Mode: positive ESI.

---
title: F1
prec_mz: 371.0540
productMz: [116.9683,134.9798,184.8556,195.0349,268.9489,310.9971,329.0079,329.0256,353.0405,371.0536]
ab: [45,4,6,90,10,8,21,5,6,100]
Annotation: Reads as metal adduct ion. Retention 3.7 min.

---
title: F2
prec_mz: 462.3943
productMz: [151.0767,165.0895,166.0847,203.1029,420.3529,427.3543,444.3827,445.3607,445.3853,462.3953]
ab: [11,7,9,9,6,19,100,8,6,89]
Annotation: The ion is C29H52NO3+. This scan alone may not settle the call. Retention 4.1 min.
Fragment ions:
- 462.3953: precursor
- 444.3827: C29H50NO2+

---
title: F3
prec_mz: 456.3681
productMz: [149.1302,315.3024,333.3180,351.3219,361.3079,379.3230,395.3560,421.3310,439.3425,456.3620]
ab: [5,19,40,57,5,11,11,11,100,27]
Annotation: Tentative composition C26H50NO5+. Another ion of the same compound would help confirm this. Retention 3.9 min.

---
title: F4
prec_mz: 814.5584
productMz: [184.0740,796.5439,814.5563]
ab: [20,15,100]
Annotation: Likely formula C44H80NO10P ([M+H]+, ion C44H81NO10P+). Class: Glycerophospholipids. This scan alone may not settle the call. Retention 3.8 min.
Fragment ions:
- 814.5563: precursor
- 184.0740: C5H15NO4P+

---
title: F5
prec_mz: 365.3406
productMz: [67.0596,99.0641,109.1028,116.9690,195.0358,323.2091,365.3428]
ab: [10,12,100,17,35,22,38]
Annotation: Tentative composition C24H45O2+. This scan alone may not settle the call. Retention 3.6 min.

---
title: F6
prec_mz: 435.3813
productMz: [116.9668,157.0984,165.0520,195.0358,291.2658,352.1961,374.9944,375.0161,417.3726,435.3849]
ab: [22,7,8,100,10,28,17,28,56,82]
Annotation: Tentative composition C28H51O3+. This scan alone may not settle the call. Retention 4.0 min.

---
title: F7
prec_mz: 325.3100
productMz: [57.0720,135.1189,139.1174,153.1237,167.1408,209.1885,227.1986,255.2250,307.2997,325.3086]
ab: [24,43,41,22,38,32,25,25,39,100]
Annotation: Tentative composition C21H41O2+. Much of the strong signal is not assigned to this ion. Retention 4.0 min.

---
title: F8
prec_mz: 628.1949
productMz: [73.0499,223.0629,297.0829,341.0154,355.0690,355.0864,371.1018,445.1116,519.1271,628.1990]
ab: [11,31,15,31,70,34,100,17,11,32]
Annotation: Reads as siloxane background ion. Retention 4.0 min.

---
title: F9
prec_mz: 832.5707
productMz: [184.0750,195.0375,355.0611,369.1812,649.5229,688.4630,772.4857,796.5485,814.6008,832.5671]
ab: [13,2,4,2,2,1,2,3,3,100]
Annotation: Likely formula C44H82NO11P ([M+H]+, ion C44H83NO11P+). This scan alone may not settle the call. Retention 4.0 min.
Fragment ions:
- 832.5671: precursor
- 796.5485: C44H79NO9P+
- 772.4857: C41H73O11P+•
- 369.1812: C19H30O5P+
- 184.0750: C12H10NO+
Ranked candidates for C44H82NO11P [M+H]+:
- p-isopgf2-pc, CCCCCCCCCCCCCCCC(=O)OCC(COP(=O)([O-])OCC[N+](C)(C)C)OC(=O)CCCC=CCC1C(O)CC(O)C1C=CC(O)CCCCC, p=24%
- CCCCCCCCCCCCCCCCOCC(COP(=O)([O-])OCC[N+](C)(C)C)OC(=O)CCCC=CCC1C2CC(OO2)C1C=CC(CCCCC)OO, p=6%
- CCC=CCC(O)C=CC1OC(O)CC(O)C1CC=CCCCC(=O)OC(COCCCCCCCCCCCCCCCC)COP(=O)([O-])OCC[N+](C)(C)C, p=3%
- other, p=67%

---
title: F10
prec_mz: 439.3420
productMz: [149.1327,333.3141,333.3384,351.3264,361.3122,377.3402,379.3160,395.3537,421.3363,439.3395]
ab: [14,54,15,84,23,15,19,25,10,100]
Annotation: Likely formula C26H46O5 ([M+H]+, ion C26H47O5+). Retention 3.9 min.
Fragment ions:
- 439.3395: precursor
- 395.3537: C25H47O3+
- 377.3402: C25H45O2+
- 361.3122: C24H41O2+
- 351.3264: C23H43O2+
- 333.3141: C23H41O+
- 149.1327: C11H17+
Ranked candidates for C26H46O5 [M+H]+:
- CCCCCCCCCCCCCCCCCC=C1CC(CO)(COC(C)=O)OC1=O, p=46%
- other, p=54%

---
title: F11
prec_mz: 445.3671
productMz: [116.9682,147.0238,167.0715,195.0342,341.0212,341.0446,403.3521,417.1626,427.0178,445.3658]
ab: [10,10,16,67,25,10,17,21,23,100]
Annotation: Tentative composition C29H49O3+. This scan alone may not settle the call. Retention 3.8 min.

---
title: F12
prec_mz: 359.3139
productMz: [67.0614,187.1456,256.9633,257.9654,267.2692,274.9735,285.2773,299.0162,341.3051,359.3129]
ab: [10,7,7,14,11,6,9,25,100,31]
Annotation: Tentatively the lipid MG 18:0 (C21H42O4, [M+H]+). Retention 3.7 min.
Fragment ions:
- 359.3129: precursor
- 341.3051: C21H41O3+
- 267.2692: C18H35O+

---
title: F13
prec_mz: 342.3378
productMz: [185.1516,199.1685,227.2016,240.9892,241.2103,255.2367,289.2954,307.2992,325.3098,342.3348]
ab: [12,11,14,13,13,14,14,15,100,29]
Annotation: The ion is C21H44NO2+. This scan alone may not settle the call. Retention 4.0 min.
Fragment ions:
- 342.3348: precursor
- 325.3098: C21H41O2+
- 307.2992: C21H39O+
- 227.2016: C14H27O2+
- 199.1685: C12H23O2+

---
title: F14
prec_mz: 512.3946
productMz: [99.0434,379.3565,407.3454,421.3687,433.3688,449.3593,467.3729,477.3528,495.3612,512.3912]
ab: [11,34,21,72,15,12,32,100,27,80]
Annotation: Mass differences fit CH3NO to 467.3729. Retention 3.9 min.

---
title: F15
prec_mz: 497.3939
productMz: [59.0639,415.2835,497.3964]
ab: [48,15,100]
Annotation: Tentative composition C28H53N2O5+. This scan alone may not settle the call. Retention 4.0 min.

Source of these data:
Species: Homo sapiens
Method: QTOF positive mode
Material: plasma
Data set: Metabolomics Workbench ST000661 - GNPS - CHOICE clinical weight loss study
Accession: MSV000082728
